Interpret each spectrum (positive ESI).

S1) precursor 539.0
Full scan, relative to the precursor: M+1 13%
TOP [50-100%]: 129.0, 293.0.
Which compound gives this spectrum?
Likely inorganic or metal-containing ion. Observed at 337 s.

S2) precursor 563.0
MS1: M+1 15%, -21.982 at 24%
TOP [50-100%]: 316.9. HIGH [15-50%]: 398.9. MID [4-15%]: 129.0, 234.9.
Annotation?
Likely inorganic or metal-containing ion. Observed at 337 s.

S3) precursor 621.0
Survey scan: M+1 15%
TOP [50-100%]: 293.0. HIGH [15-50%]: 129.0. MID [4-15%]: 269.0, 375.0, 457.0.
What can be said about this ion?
Likely inorganic or metal-containing ion. Observed at 337 s.

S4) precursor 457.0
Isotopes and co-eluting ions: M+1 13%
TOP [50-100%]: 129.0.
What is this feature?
Likely inorganic or metal-containing ion. This scan alone may not settle the call. Observed at 338 s.

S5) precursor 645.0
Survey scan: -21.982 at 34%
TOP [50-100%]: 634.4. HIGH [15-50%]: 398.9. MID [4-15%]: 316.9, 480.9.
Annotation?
Likely inorganic or metal-containing ion. This scan alone may not settle the call. Observed at 339 s.

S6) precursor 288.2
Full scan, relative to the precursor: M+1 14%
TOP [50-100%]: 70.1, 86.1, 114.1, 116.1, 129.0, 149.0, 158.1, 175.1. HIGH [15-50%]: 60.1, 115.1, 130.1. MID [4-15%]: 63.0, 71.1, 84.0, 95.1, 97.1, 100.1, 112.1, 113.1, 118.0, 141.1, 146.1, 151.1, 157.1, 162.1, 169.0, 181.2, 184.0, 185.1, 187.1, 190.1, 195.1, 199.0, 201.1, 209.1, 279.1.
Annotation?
Best ion formula, uncertain: C14H26NO5+. This spectrum alone may not be enough to confirm it. Observed at 346 s.

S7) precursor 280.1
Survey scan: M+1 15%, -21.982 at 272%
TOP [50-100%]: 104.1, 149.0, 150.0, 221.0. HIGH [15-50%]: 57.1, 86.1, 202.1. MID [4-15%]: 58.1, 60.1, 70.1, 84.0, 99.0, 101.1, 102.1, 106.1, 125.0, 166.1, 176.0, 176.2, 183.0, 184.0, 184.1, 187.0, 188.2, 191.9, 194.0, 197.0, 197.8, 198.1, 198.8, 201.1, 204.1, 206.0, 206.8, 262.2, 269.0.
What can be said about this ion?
Tentatively gamma-Glutamylmethionine, CSCCC(NC(=O)CCC(N)C(=O)O)C(=O)O (C10H18N2O5S, [M+H]+). What was isolated is the M+1 isotope of that ion. Observed at 353 s.

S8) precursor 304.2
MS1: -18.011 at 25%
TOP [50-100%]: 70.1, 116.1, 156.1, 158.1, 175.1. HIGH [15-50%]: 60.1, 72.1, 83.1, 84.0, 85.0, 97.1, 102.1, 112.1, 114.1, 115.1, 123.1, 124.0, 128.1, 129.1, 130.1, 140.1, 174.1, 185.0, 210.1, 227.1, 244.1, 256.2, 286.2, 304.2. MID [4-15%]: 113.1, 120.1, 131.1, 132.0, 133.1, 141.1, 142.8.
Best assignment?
Best ion formula, uncertain: C14H26NO6+. This spectrum alone may not be enough to confirm it. Observed at 369 s.

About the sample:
Species: Homo sapiens
Instrument: ABI Sciex 6600 TripleTOF
Study design: Untargeted metabolomics of MCF-7 breast cancer cells comparing control cells with YEATS4 knockdown cells. The study tests how this histone crotonylation reader affects fatty acid metabolism. Pooled QC samples were also run.
Run details: strain: MCF-7; material: breast cancer cells; genotype: YEATS9 knockdown; chromatography: Reversed phase; ACQUITY UPLC BEH Amide (100 x 2.1mm,1.7um); sample source: MCF-7 cell
Dataset: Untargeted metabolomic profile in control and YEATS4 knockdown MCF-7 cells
